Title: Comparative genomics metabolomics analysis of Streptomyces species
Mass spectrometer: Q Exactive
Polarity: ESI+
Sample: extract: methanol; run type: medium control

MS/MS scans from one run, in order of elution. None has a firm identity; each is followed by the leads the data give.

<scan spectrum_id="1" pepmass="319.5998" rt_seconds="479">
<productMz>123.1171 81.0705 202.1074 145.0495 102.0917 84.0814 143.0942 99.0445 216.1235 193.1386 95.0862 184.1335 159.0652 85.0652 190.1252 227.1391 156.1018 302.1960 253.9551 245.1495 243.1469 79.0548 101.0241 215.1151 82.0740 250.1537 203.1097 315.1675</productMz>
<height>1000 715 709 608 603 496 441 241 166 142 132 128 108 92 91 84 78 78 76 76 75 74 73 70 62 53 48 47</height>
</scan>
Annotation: Small ions: 102.0917 C5H12NO+, 99.0445 C5H7O2+, 95.0862 C7H11+, 85.0652 C5H9O+, 84.0814 C5H10N+, 81.0705 C6H9+, 79.0548 C6H7+. No formula scored well. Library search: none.

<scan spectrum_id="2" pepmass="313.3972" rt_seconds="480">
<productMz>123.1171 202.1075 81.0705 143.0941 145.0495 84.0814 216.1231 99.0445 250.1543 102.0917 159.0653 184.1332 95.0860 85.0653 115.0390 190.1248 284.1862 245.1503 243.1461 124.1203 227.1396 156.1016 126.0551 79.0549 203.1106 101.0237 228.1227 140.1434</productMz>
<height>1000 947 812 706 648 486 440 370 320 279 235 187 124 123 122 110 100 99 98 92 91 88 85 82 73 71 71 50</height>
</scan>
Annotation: Small ions: 102.0917 C5H12NO+, 101.0237 C4H5O3+, 99.0445 C5H7O2+, 95.0860 C7H11+, 85.0653 C5H9O+, 84.0814 C5H10N+, 81.0705 C6H9+. No formula scored well. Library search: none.

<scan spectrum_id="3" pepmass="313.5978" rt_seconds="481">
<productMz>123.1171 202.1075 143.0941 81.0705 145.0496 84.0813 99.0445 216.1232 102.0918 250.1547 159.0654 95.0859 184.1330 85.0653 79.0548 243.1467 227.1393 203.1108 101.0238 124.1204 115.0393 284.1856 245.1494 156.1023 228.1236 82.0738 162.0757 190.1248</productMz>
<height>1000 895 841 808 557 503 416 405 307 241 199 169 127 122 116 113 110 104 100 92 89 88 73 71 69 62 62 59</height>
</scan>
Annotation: Small ions: 102.0918 C5H12NO+, 101.0238 C4H5O3+, 99.0445 C5H7O2+, 95.0859 C7H11+, 85.0653 C5H9O+, 84.0813 C5H10N+, 81.0705 C6H9+, 79.0548 C6H7+. No formula scored well. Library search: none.

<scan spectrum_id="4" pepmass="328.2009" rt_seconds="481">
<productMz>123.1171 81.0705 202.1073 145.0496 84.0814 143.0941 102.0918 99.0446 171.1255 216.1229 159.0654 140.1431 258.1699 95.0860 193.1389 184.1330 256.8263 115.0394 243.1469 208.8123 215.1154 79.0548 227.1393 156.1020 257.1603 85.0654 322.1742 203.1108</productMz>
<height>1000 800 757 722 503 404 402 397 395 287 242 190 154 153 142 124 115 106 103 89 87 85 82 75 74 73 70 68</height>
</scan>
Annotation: Small ions: 123.1171 C9H15+, 115.0394 C5H7O3+, 102.0918 C5H12NO+, 99.0446 C5H7O2+, 95.0860 C7H11+, 84.0814 C5H10N+, 81.0705 C6H9+, 79.0548 C6H7+. No formula scored well. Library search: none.

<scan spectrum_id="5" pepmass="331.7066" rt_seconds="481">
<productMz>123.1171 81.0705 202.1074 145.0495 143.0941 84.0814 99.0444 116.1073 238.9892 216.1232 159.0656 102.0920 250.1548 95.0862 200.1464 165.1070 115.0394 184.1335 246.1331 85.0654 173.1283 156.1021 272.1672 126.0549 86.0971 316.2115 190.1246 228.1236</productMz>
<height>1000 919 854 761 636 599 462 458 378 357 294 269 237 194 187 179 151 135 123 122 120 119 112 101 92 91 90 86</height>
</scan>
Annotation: Small ions: 123.1171 C9H15+, 116.1073 C6H14NO+, 115.0394 C5H7O3+, 102.0920 C5H12NO+, 99.0444 C5H7O2+, 85.0654 C5H9O+, 84.0814 C5H10N+, 81.0705 C6H9+. No formula scored well. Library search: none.

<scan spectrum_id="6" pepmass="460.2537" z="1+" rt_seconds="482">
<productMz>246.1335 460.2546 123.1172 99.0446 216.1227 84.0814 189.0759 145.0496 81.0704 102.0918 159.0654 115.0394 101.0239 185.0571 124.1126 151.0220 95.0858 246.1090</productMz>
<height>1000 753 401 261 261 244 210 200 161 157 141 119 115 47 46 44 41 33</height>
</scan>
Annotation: Best ion formula, uncertain: C22H38NO9+.

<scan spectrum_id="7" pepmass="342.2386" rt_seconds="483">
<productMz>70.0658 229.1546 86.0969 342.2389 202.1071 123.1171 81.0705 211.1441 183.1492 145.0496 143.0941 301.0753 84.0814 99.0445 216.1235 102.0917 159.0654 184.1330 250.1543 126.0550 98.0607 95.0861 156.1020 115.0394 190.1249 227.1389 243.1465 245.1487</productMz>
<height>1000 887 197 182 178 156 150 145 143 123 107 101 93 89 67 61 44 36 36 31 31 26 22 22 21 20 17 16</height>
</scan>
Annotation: [M+H]+ of C17H31N3O4; a weak lead is diprotin A, CCC(C)C(N)C(=O)N1CCCC1C(=O)NC(C(=O)O)C(C)CC or something close to it. Likely class: Carboxylic acids and derivatives.
Ranked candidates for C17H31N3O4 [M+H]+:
diprotin A, CCC(C)C(N)C(=O)N1CCCC1C(=O)NC(C(=O)O)C(C)CC, p=0.58
Ile-Pro-Leu, CCC(C)C(N)C(=O)N1CCCC1C(=O)NC(CC(C)C)C(=O)O, p=0.04
Leu-Pro-Ile, CCC(C)C(NC(=O)C1CCCN1C(=O)C(N)CC(C)C)C(=O)O, p=0.03
something else, p=0.35

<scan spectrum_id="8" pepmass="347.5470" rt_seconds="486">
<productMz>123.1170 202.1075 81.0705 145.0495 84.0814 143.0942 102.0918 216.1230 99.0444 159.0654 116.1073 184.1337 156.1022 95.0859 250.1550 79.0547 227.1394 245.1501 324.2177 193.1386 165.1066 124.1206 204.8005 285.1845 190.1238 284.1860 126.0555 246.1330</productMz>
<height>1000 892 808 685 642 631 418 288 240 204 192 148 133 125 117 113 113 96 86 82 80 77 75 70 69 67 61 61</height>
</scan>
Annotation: Small ions: 145.0495 C6H9O4+, 123.1170 C9H15+, 116.1073 C6H14NO+, 102.0918 C5H12NO+, 99.0444 C5H7O2+, 95.0859 C7H11+, 84.0814 C5H10N+, 81.0705 C6H9+. No formula scored well. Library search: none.

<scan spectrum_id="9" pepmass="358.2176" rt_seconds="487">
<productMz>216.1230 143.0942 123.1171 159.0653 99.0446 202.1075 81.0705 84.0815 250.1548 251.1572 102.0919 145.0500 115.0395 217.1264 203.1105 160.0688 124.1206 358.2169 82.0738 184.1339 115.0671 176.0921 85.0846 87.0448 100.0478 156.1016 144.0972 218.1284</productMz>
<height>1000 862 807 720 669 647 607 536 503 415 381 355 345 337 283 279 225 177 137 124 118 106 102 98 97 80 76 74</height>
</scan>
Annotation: Small ions: 145.0500 C6H9O4+, 123.1171 C9H15+, 115.0395 C5H7O3+, 102.0919 C5H12NO+, 99.0446 C5H7O2+, 81.0705 C6H9+. No formula scored well. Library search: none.

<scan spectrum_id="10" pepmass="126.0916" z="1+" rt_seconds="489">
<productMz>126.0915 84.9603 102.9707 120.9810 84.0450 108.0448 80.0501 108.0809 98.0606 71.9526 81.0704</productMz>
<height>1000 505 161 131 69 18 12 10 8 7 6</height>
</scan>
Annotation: Mass differences fit C3H6 to 84.0450. Best ion formula, uncertain: C7H12NO+. Another ion of the same compound would help confirm this.

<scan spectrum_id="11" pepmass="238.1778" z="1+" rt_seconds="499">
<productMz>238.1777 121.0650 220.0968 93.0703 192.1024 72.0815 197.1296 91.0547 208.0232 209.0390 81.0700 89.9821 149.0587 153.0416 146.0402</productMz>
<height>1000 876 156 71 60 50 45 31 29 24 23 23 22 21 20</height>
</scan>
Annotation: No formula scored well. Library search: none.

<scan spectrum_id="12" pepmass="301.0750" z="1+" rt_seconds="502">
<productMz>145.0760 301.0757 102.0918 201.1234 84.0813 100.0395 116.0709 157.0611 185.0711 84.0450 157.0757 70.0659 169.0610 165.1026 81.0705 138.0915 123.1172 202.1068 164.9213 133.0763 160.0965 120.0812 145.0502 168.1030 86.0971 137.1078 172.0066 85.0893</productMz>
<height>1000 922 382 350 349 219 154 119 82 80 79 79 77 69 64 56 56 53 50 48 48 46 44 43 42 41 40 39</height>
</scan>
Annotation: Small ions: 145.0760 C9H9N2+, 123.1172 C9H15+, 100.0395 C4H6NO2+, 84.0813 C5H10N+, 84.0450 C4H6NO+, 81.0705 C6H9+. No formula scored well. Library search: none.

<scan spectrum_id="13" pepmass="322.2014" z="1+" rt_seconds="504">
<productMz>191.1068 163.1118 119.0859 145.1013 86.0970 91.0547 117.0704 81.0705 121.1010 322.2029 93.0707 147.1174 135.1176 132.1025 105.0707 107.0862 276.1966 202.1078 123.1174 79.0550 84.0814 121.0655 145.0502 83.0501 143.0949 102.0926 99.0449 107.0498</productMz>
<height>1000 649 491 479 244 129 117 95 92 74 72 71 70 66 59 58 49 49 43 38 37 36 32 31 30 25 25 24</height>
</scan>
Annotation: [M+H]+ of C18H27NO4; a weak lead is CFA-L-isoleucine, CCC1C=C(C(=O)NC(C(=O)O)C(C)CC)C2CCC(=O)C2C1 or something close to it.
Ranked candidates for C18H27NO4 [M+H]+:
CFA-L-isoleucine, CCC1C=C(C(=O)NC(C(=O)O)C(C)CC)C2CCC(=O)C2C1, p=0.56
something else, p=0.44

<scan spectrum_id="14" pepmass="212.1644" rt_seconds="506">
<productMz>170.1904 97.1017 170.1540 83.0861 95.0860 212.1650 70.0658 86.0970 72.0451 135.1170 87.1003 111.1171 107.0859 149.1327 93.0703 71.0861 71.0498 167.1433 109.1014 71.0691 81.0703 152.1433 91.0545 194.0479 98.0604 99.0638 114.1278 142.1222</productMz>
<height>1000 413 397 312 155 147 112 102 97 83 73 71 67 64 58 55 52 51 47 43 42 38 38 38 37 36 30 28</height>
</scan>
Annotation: Mass differences fit C2H2O to 170.1540. Best ion formula, uncertain: C12H22NO2+.

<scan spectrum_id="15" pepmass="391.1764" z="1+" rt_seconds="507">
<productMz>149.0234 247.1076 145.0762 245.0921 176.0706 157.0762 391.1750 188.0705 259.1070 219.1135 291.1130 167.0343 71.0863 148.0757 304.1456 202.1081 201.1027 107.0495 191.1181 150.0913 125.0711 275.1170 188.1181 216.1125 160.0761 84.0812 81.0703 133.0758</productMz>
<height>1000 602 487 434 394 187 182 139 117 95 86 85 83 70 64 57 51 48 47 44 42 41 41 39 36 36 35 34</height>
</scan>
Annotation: Best ion formula, uncertain: C22H23N4O3+.

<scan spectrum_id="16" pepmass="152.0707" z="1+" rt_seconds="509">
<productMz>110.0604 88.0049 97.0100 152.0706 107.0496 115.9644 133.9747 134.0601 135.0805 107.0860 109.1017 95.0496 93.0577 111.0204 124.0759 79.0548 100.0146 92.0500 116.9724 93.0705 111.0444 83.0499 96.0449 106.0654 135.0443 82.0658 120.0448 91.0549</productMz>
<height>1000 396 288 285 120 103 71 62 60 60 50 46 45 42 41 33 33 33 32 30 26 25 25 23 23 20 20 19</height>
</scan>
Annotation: Mass differences fit C2H2O to 110.0604, CH3NO to 107.0496. Likely Acetaminophen, CC(=O)Nc1ccc(O)cc1 or a close isomer (C8H9NO2, [M+H]+). Likely class: Phenols.
Ranked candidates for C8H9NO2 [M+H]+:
Acetaminophen, CC(=O)Nc1ccc(O)cc1, p=0.42
something else, p=0.58

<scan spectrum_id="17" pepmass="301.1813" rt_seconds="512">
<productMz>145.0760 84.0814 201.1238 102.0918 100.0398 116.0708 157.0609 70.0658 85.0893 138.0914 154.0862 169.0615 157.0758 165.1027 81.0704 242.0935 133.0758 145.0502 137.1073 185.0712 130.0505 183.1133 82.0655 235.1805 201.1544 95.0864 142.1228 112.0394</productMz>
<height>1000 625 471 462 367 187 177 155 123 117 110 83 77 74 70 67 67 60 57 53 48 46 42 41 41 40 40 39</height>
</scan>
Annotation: Small ions: 165.1027 C9H13N2O+, 102.0918 C5H12NO+, 100.0398 C4H6NO2+, 84.0814 C5H10N+, 81.0704 C6H9+. No formula scored well. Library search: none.

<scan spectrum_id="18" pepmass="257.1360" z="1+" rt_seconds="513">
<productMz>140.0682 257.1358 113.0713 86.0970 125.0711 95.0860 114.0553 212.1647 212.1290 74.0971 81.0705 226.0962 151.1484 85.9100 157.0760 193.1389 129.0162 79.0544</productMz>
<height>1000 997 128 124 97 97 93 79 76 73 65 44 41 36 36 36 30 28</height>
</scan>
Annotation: Small ions: 125.0711 C6H9N2O+, 113.0713 C5H9N2O+, 95.0860 C7H11+, 86.0970 C5H12N+, 81.0705 C6H9+. No formula scored well. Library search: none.

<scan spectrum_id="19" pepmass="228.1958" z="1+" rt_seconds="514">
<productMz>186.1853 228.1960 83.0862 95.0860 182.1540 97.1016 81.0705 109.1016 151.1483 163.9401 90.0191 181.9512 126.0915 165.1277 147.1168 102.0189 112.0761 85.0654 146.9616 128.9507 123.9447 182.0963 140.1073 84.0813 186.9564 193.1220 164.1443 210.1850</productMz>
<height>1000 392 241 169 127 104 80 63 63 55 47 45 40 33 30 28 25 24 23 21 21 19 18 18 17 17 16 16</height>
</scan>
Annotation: Mass differences fit C2H2O to 186.1853, C2H6O to 182.1540. Likely formula C13H25NO2 ([M+H]+, ion C13H26NO2+).
